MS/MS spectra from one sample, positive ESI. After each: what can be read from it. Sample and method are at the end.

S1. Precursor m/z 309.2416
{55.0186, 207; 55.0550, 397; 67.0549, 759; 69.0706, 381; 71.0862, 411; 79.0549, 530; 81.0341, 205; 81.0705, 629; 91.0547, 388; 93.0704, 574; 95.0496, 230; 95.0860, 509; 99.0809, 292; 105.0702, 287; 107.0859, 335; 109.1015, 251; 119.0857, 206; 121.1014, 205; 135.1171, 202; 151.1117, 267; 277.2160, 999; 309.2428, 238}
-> Mass differences fit CH4O to 277.2160. Fragments with one fitting formula: 135.1171 C10H15+, 121.1014 C9H13+, 119.0857 C9H11+, 109.1015 C8H13+, 107.0859 C8H11+, 105.0702 C8H9+, 99.0809 C6H11O+, 95.0860 C7H11+, 95.0496 C6H7O+, 93.0704 C7H9+, 91.0547 C7H7+, 81.0705 C6H9+, 81.0341 C5H5O+, 79.0549 C6H7+, 71.0862 C5H11+, 69.0706 C5H9+, 67.0549 C5H7+, 55.0550 C4H7+, 55.0186 C3H3O+. Commonly read as 91.0547 (benzyl or tropylium), though other structures fit. Formula: undetermined. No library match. tR 161 s.

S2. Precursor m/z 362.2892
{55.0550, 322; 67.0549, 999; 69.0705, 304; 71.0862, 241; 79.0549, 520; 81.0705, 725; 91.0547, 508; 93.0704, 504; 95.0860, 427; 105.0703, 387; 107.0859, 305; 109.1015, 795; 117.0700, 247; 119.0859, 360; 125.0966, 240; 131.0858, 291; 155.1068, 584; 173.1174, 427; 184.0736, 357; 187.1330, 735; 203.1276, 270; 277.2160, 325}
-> Ranked ion formulas (unconfirmed): C19H40NO5+ (score 0.81, explains 100%). Assuming C19H40NO5+: main product ions: 277.2160 C18H29O2+, 203.1276 C10H19O4+, 187.1330 C10H19O3+, 173.1174 C9H17O3+, 155.1068 C9H15O2+, 131.0858 C10H11+, 125.0966 C8H13O+, 119.0859 C9H11+, 117.0700 C9H9+, 109.1015 C8H13+, 107.0859 C8H11+, 105.0703 C8H9+, 95.0860 C7H11+, 93.0704 C7H9+, 91.0547 C7H7+, 81.0705 C6H9+, 79.0549 C6H7+, 71.0862 C5H11+, 69.0705 C5H9+, 67.0549 C5H7+, 55.0550 C4H7+. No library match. tR 161 s.

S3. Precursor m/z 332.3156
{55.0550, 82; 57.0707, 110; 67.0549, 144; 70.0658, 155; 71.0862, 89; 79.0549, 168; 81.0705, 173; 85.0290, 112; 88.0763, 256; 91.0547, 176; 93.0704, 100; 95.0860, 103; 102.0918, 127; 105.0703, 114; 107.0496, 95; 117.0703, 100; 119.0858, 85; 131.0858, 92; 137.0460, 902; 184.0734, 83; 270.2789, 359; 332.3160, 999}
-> Tentative composition C19H42NO3+. (p = 0.69). tR 161 s.
Peak assignments: 55.0550 = C4H7+; 57.0707 = C4H9+; 67.0549 = C5H7+; 71.0862 = C5H11+; 79.0549 = C6H7+; 81.0705 = C6H9+; 85.0290 = C4H5O2+; 91.0547 = C7H7+; 93.0704 = C7H9+; 95.0860 = C7H11+; 105.0703 = C8H9+; 119.0858 = C9H11+; 270.2789 = C17H36NO+; 332.3160 = precursor

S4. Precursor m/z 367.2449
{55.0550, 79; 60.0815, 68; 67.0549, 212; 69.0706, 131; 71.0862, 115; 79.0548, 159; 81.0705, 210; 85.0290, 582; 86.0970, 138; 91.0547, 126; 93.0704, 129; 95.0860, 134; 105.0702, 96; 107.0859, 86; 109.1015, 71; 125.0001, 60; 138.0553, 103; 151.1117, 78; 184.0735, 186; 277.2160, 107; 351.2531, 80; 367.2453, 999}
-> Fragments with one fitting formula: 109.1015 C8H13+, 107.0859 C8H11+, 105.0702 C8H9+, 95.0860 C7H11+, 93.0704 C7H9+, 91.0547 C7H7+, 86.0970 C5H12N+, 85.0290 C4H5O2+, 81.0705 C6H9+, 79.0548 C6H7+, 71.0862 C5H11+, 69.0706 C5H9+, 67.0549 C5H7+, 60.0815 C3H10N+, 55.0550 C4H7+. Commonly read as 91.0547 (benzyl or tropylium), 85.0290 (the acylcarnitine marker), though other structures fit. Formula: undetermined. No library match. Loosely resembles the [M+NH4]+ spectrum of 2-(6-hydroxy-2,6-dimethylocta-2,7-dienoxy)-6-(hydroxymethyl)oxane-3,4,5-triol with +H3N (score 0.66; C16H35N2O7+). tR 162 s.

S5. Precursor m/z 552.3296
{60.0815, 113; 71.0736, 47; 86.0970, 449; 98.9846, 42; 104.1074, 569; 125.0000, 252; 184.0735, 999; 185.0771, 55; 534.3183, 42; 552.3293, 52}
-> A weak lead: LPC 18:2;O2, C26H50NO9P, [M+H]+. (p = 0.88). tR 162 s.
Peak assignments: 60.0815 = C3H10N+; 86.0970 = C5H12N+; 98.9846 = H4O4P+; 104.1074 = C5H14NO+; 125.0000 = C2H6O4P+; 184.0735 = C5H15NO4P+; 534.3183 = C26H49NO8P+; 552.3293 = precursor

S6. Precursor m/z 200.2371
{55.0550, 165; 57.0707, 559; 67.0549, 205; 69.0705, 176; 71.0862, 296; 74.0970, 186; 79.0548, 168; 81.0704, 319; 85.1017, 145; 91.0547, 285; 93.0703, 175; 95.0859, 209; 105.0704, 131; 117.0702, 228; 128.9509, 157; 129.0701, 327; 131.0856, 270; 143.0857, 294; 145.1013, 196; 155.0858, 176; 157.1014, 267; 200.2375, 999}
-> Tentative composition C13H30N+. tR 162 s.

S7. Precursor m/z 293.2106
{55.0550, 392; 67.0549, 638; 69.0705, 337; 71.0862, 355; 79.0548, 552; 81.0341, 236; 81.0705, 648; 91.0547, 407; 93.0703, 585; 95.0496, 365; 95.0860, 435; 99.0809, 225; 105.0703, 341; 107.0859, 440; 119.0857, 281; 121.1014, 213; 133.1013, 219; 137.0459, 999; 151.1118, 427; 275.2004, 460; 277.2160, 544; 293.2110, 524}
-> Ion formula C18H29O3+; adduct and structure open. (p = 1.00). tR 163 s.
Peak assignments: 55.0550 = C4H7+; 67.0549 = C5H7+; 69.0705 = C5H9+; 71.0862 = C5H11+; 79.0548 = C6H7+; 81.0341 = C5H5O+; 81.0705 = C6H9+; 91.0547 = C7H7+; 93.0703 = C7H9+; 95.0496 = C6H7O+; 95.0860 = C7H11+; 99.0809 = C6H11O+; 105.0703 = C8H9+; 107.0859 = C8H11+; 119.0857 = C9H11+; 121.1014 = C9H13+; 133.1013 = C10H13+; 151.1118 = C10H15O+; 275.2004 = C18H27O2+; 293.2110 = precursor

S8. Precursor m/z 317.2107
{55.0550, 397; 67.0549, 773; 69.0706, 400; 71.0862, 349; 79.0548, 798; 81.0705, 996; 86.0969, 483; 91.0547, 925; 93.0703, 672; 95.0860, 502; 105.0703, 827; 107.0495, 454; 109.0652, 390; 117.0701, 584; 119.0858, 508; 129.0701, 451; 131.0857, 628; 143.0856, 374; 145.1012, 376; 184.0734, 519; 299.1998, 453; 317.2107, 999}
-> Fragments with one fitting formula: 145.1012 C11H13+, 143.0856 C11H11+, 131.0857 C10H11+, 129.0701 C10H9+, 119.0858 C9H11+, 117.0701 C9H9+, 105.0703 C8H9+, 95.0860 C7H11+, 93.0703 C7H9+, 91.0547 C7H7+, 86.0969 C5H12N+, 81.0705 C6H9+, 79.0548 C6H7+, 71.0862 C5H11+, 69.0706 C5H9+, 67.0549 C5H7+, 55.0550 C4H7+. Commonly read as 91.0547 (benzyl or tropylium), though other structures fit. Formula: undetermined. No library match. tR 163 s.

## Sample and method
Source: Mus musculus
Mass spectrometer: Q Exactive
Latitude and longitude as deposited: 35.19 N, 97.44 W
Material: heart slices
Extract: aqueous only, no organic extraction
Method: C8 column, positive mode, Q Exactive
Dataset: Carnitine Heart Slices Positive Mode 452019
